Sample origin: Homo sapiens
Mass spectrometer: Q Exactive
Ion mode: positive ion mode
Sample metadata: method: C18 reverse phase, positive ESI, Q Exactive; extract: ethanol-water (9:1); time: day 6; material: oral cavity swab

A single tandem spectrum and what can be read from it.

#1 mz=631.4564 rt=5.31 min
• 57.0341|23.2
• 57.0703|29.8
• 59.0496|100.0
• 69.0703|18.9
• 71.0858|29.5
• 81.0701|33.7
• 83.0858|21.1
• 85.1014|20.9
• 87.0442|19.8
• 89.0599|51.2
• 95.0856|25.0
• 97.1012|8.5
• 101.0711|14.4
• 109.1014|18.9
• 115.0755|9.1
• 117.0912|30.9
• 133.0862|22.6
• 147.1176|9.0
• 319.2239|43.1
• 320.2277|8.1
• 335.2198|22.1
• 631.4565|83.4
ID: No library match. No formula scored well. By mass alone: 147.1176 C11H15+, 109.1014 C8H13+, 101.0711 C4H9N2O+, 97.1012 C7H13+, 95.0856 C7H11+, 89.0599 C4H9O2+, 87.0442 C4H7O2+, 85.1014 C6H13+, 83.0858 C6H11+, 81.0701 C6H9+, 71.0858 C5H11+, 69.0703 C5H9+, 59.0496 C3H7O+, 57.0703 C4H9+, 57.0341 C3H5O+. Possible markers: 89.0599 (polyethylene glycol unit).
